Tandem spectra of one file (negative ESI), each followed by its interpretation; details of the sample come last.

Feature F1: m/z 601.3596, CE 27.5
59.0138 = 13% "C2H3O2-" | 59.9380 = 1% | 70.1034 = 4% | 71.0140 = 4% | 78.9593 = 2% | 83.0144 = 1% | 85.0294 = 1% | 89.0245 = 4% | 101.0244 = 4% "C4H5O3-" | 113.0244 = 2% | 130.0759 = 1% | 161.0455 = 2% | 168.0652 = 1% | 176.8431 = 1% | 235.0823 = 2% | 253.0928 = 14% "C9H17O8-" | 255.2318 = 1% | 305.2486 = 100% "C20H33O2-" | 306.2521 = 11% | 510.7219 = 1%
Best ion formula, uncertain: C31H53O11-. Estimated probability 0.84.

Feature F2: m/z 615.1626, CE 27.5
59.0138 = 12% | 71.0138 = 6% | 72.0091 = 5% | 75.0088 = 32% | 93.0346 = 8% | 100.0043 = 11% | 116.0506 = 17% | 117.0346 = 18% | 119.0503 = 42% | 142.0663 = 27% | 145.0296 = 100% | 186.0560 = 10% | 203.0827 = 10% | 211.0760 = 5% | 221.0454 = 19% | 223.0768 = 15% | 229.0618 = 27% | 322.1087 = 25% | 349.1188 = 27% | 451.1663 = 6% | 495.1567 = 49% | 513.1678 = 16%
Low-mass fragments fit 142.0663 C10H8N-, 119.0503 C8H7O-, 117.0346 C8H5O-, 116.0506 C8H6N-, 100.0043 C3H2NO3-, 93.0346 C6H5O-, 75.0088 C2H3O3-, 72.0091 C2H2NO2-, 71.0138 C3H3O2-, 59.0138 C2H3O2-. No formula scored well. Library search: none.

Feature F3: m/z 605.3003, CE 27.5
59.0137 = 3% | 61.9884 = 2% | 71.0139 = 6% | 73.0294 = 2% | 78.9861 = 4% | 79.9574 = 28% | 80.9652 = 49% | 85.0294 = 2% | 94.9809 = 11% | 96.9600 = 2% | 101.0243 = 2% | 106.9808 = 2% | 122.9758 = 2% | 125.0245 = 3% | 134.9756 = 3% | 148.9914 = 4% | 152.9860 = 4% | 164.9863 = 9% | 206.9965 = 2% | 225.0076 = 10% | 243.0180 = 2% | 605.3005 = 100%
Low-mass fragments fit 125.0245 C6H5O3-, 71.0139 C3H3O2-, 59.0137 C2H3O2-. No formula scored well. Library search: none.

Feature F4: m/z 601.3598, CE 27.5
59.0138 = 17% "C2H3O2-" | 71.0138 = 4% | 78.9590 = 5% | 89.0244 = 2% | 96.9600 = 1% | 99.9259 = 1% | 101.0244 = 3% | 113.0242 = 2% | 152.9959 = 1% | 161.0461 = 1% | 177.0192 = 1% | 253.0931 = 15% "C9H17O8-" | 305.2487 = 100% "C20H33O2-" | 306.2525 = 8%
Best ion formula, uncertain: C31H53O11-. Estimated probability 0.84.

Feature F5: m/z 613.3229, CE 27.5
57.0344 = 9% "C3H5O-" | 59.0138 = 22% "C2H3O2-" | 71.0138 = 9% "C3H3O2-" | 85.0297 = 4% | 89.0242 = 7% "C3H5O3-" | 101.0246 = 7% "C4H5O3-" | 107.0870 = 4% "C8H11-" | 113.0247 = 5% "C5H5O3-" | 113.0973 = 40% "C7H13O-" | 139.1129 = 11% "C9H15O-" | 147.1181 = 6% "C11H15-" | 161.0451 = 5% "C6H9O5-" | 165.1283 = 3% | 171.1027 = 5% "C9H15O3-" | 203.1090 = 3% | 219.1393 = 4% | 223.1334 = 8% | 253.0932 = 37% "C9H17O8-" | 273.2226 = 15% "C19H29O-" | 317.2120 = 100% | 318.2146 = 7% | 321.9354 = 3%
Best ion formula, uncertain: C31H49O12-. Estimated probability 0.65.

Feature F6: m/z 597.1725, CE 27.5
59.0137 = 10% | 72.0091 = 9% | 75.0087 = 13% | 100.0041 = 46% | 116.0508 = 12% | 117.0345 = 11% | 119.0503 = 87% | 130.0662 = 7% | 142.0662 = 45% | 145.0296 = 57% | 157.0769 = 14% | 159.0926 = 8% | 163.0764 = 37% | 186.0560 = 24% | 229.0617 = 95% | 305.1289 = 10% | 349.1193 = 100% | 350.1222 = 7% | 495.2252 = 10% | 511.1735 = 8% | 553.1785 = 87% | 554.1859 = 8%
Low-mass fragments fit 130.0662 C9H8N-, 119.0503 C8H7O-, 117.0345 C8H5O-, 116.0508 C8H6N-, 100.0041 C3H2NO3-, 75.0087 C2H3O3-, 72.0091 C2H2NO2-, 59.0137 C2H3O2-. No formula scored well. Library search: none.

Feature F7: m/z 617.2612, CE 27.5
59.0139 = 62% "C2H3O2-" | 61.9883 = 5% | 71.0138 = 11% "C3H3O2-" | 83.0502 = 8% "C5H7O-" | 101.0245 = 8% "C4H5O3-" | 135.0454 = 6% "C8H7O2-" | 136.0771 = 7% | 306.1608 = 8% | 318.1607 = 20% | 348.1727 = 11% | 360.1731 = 7% | 378.1820 = 15% | 420.1932 = 9% | 441.2282 = 20% | 471.2365 = 12% | 483.2409 = 49% "C28H35O7- (loss of C4H6O5)" | 501.2513 = 24% "C28H37O8- (loss of C4H4O4)" | 543.2610 = 100% "C30H39O9- (loss of C2H2O3)" | 544.2607 = 11% | 573.2714 = 11% "C31H41O10- (loss of CO2)" | 575.3481 = 5% | 587.2491 = 7%
Best ion formula, uncertain: C32H41O12-. Estimated probability 0.57.

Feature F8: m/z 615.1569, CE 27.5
59.0138 = 20% "C2H3O2-" | 61.9883 = 7% | 71.0139 = 11% "C3H3O2-" | 75.0088 = 20% "C2H3O3-" | 101.0243 = 6% "C4H5O3-" | 113.0243 = 5% "C5H5O3-" | 117.0349 = 7% "C8H5O-" | 119.0503 = 100% "C8H7O-" | 142.0663 = 5% | 145.0296 = 31% "C9H5O2-" | 151.0038 = 23% | 161.0244 = 16% "C9H5O3-" | 221.0453 = 5% "C11H9O5-" | 271.0614 = 15% "C15H11O5-" | 349.1184 = 6% | 425.1441 = 6% | 485.1671 = 13% "C22H29O12- (loss of C4H2O5)" | 495.1548 = 11% | 513.1675 = 5% | 571.1719 = 5% | 579.1718 = 37% | 580.1757 = 5%
Best ion formula, uncertain: C26H31O17-. Estimated probability 0.67.

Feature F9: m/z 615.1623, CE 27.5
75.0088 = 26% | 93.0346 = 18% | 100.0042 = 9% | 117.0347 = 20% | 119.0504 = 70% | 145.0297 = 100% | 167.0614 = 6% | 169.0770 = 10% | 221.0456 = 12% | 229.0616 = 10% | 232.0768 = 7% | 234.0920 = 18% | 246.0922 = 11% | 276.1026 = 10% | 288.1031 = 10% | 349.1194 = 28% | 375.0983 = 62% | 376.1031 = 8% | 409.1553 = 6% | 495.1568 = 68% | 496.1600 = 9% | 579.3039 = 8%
Low-mass fragments fit 119.0504 C8H7O-, 117.0347 C8H5O-, 100.0042 C3H2NO3-, 93.0346 C6H5O-, 75.0088 C2H3O3-. Possible markers: 93.0346 (phenolate). No formula scored well. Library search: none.

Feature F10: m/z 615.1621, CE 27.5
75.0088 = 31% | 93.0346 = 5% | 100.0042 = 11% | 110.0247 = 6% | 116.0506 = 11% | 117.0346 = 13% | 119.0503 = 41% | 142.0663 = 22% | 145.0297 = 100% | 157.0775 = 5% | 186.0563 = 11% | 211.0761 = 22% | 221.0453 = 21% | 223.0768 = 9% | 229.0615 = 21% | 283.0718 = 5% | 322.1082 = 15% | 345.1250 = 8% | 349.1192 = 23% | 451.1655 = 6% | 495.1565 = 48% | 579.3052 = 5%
Low-mass fragments fit 157.0775 C10H9N2-, 142.0663 C10H8N-, 119.0503 C8H7O-, 117.0346 C8H5O-, 116.0506 C8H6N-, 110.0247 C5H4NO2-, 100.0042 C3H2NO3-, 93.0346 C6H5O-, 75.0088 C2H3O3-. No formula scored well. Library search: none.

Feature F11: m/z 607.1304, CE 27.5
75.0087 = 6% "C2H3O3-" | 93.0346 = 22% "C6H5O-" | 104.0865 = 3% | 109.0291 = 3% | 118.9986 = 3% | 119.0503 = 7% "C8H7O-" | 131.0504 = 10% "C9H7O-" | 133.0296 = 3% | 133.0662 = 6% "C9H9O-" | 145.0296 = 8% "C9H5O2-" | 147.0454 = 18% "C9H7O2-" | 149.0606 = 5% "C9H9O2-" | 159.0452 = 7% "C10H7O2-" | 175.0400 = 3% | 177.0558 = 100% "C10H9O3-" | 178.0594 = 7% | 227.0709 = 6% | 265.0348 = 7% | 279.0296 = 11% | 382.3336 = 3% | 427.0765 = 3% | 455.0763 = 7%
Best ion formula, uncertain: C27H27O16-. Estimated probability 0.78.

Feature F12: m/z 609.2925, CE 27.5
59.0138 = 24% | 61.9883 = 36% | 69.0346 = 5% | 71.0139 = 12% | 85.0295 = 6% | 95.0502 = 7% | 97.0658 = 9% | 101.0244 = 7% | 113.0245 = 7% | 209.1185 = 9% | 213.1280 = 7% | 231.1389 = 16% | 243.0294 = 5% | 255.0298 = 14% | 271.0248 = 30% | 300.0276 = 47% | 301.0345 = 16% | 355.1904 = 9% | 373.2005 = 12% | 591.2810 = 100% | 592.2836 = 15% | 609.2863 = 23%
Low-mass fragments fit 113.0245 C5H5O3-, 101.0244 C4H5O3-, 97.0658 C6H9O-, 95.0502 C6H7O-, 85.0295 C4H5O2-, 71.0139 C3H3O2-, 69.0346 C4H5O-, 59.0138 C2H3O2-. No formula scored well. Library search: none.

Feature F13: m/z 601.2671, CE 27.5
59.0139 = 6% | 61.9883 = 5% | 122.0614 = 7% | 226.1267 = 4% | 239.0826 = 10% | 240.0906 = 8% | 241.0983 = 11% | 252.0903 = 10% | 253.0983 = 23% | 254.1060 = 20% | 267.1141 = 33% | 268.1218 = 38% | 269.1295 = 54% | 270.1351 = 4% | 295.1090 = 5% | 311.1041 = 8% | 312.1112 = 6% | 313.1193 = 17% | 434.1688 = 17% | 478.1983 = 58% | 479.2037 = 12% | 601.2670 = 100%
Low-mass fragments fit 122.0614 C7H8NO-, 59.0139 C2H3O2-. No formula scored well. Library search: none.

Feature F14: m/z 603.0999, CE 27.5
75.0087 = 2% | 93.0347 = 23% "C6H5O-" | 96.9603 = 2% | 118.9986 = 4% | 119.0504 = 9% "C8H7O-" | 130.0425 = 1% | 131.0504 = 7% "C9H7O-" | 133.0661 = 5% "C9H9O-" | 135.0451 = 2% | 145.0303 = 5% "C9H5O2-" | 147.0455 = 15% "C9H7O2-" | 149.0609 = 7% "C9H9O2-" | 159.0455 = 6% "C10H7O2-" | 161.0246 = 3% | 175.0399 = 3% | 177.0196 = 2% | 177.0559 = 100% "C10H9O3-" | 178.0592 = 4% | 221.0461 = 2% | 233.0460 = 1% | 265.0353 = 9% "C12H9O7-" | 277.0348 = 3%
Best ion formula, uncertain: C27H23O16-. Estimated probability 0.63.

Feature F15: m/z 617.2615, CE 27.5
59.0138 = 19% "C2H3O2-" | 101.0244 = 9% "C4H5O3-" | 136.0769 = 26% "C8H10NO-" | 162.0565 = 8% "C9H8NO2-" | 197.1084 = 13% "C13H13N2-" | 199.0878 = 15% "C12H11N2O-" | 213.1398 = 23% "C14H17N2-" | 239.1190 = 100% "C15H15N2O-" | 308.1767 = 25% | 336.2069 = 9% | 360.1724 = 9% "C22H22N3O2-" | 362.1874 = 91% | 380.1983 = 55% "C22H26N3O3-" | 392.1991 = 9% "C23H26N3O3-" | 406.1770 = 36% | 410.2091 = 12% "C23H28N3O4-" | 424.1882 = 69% "C23H26N3O5- (loss of C10H11NO3)" | 436.1872 = 10% | 454.1983 = 11% | 543.2606 = 14% | 587.2510 = 30% | 617.2565 = 16% "C33H37N4O8- precursor"
Likely formula C33H38N4O8 ([M-H]-, ion C33H37N4O8-). Estimated probability 0.86.

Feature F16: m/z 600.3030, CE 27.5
61.9883 = 100% | 87.0089 = 6% "C3H3O3-"
Best ion formula, uncertain: C29H46NO12-. Estimated probability 0.54.

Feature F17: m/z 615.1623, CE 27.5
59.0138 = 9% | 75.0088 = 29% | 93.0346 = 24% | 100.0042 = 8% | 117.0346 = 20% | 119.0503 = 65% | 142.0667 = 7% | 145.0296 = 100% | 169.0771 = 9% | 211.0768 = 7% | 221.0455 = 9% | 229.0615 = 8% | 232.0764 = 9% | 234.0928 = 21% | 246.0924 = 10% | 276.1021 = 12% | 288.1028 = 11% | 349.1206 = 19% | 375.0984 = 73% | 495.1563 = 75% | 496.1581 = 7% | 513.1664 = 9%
Low-mass fragments fit 142.0667 C10H8N-, 119.0503 C8H7O-, 117.0346 C8H5O-, 100.0042 C3H2NO3-, 93.0346 C6H5O-, 75.0088 C2H3O3-, 59.0138 C2H3O2-. Possible markers: 93.0346 (phenolate). No formula scored well. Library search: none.

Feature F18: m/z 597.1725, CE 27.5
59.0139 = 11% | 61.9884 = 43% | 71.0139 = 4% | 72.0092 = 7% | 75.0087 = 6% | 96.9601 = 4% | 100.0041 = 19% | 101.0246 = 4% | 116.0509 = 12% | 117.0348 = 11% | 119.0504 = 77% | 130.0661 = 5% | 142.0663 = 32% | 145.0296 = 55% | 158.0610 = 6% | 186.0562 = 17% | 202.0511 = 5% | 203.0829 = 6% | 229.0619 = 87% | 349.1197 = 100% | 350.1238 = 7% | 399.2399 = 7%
Low-mass fragments fit 142.0663 C10H8N-, 116.0509 C8H6N-, 100.0041 C3H2NO3-, 75.0087 C2H3O3-, 72.0092 C2H2NO2-, 59.0139 C2H3O2-. No formula scored well. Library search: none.

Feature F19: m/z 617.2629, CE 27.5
59.0139 = 26% "C2H3O2-" | 71.0139 = 16% "C3H3O2-" | 89.0246 = 9% "C3H5O3-" | 136.0768 = 30% "C8H10NO-" | 197.1089 = 16% "C13H13N2-" | 199.0876 = 16% "C12H11N2O-" | 213.1396 = 23% "C14H17N2-" | 239.1190 = 100% "C15H15N2O-" | 308.1761 = 26% | 336.2093 = 10% "C21H26N3O-" | 360.1714 = 10% | 362.1874 = 88% "C22H24N3O2-" | 363.1931 = 9% | 380.1980 = 53% "C22H26N3O3-" | 406.1771 = 41% | 410.2086 = 12% "C23H28N3O4-" | 424.1880 = 67% "C23H26N3O5- (loss of C10H11NO3)" | 436.1876 = 11% "C21H28N2O8-•" | 454.1996 = 11% "C24H28N3O6- (loss of C9H9NO2)" | 543.2599 = 15% | 587.2521 = 27% "C32H35N4O7- (loss of CH2O)" | 617.2609 = 20% "C33H37N4O8- precursor"
Likely formula C33H38N4O8 ([M-H]-, ion C33H37N4O8-). Estimated probability 0.86.

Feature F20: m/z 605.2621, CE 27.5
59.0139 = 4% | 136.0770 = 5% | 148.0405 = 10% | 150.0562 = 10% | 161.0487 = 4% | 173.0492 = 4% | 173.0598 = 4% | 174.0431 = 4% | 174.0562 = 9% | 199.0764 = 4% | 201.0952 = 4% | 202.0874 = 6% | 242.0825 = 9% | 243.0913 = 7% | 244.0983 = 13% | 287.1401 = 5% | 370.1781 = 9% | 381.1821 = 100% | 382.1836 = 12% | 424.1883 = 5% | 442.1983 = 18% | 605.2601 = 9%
Low-mass fragments fit 150.0562 C8H8NO2-, 148.0405 C8H6NO2-. No formula scored well. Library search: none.

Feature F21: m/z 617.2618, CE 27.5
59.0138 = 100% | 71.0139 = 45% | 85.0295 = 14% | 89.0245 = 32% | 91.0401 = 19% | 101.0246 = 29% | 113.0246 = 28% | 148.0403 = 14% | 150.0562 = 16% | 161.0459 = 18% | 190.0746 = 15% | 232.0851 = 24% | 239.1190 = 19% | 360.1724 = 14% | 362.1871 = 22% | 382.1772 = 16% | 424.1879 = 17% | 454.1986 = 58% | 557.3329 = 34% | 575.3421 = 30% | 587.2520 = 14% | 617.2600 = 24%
Precursor loses CH2O to 587.2520. Low-mass fragments fit 161.0459 C6H9O5-, 150.0562 C8H8NO2-, 113.0246 C5H5O3-, 101.0246 C4H5O3-, 91.0401 C3H7O3-, 89.0245 C3H5O3-, 85.0295 C4H5O2-, 71.0139 C3H3O2-, 59.0138 C2H3O2-. Possible markers: 161.0459 (hexose fragment), 113.0246 (hexuronic acid or hexose fragment), 89.0245 (lactate). No formula scored well. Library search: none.

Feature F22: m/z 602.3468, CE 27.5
59.0138 = 37% "C2H3O2-" | 61.9883 = 2% | 78.9591 = 37% "O3P-" | 88.0043 = 1% | 122.9856 = 1% | 152.9959 = 5% "C3H6O5P-" | 168.0430 = 6% "C4H11NO4P-" | 205.1969 = 1% | 224.0692 = 15% "C7H15NO5P-" | 242.0807 = 5% "C7H17NO6P-" | 259.2433 = 5% "C19H31-" | 303.2330 = 93% "C20H31O2-" | 304.2364 = 8% | 528.3099 = 100% "C27H47NO7P- (loss of C3H6O2)" | 529.3120 = 12%
Probably LPC 20:4, C28H50NO7P, as [M+CH3COO]-. Estimated probability 0.79.

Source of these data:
Organism listed for the study: Nephrolepis auriculata
Acquired on: Q Exactive
Dataset: Reference metabolome of Nephrolepis auriculata, several tissues, redundant spectra removed
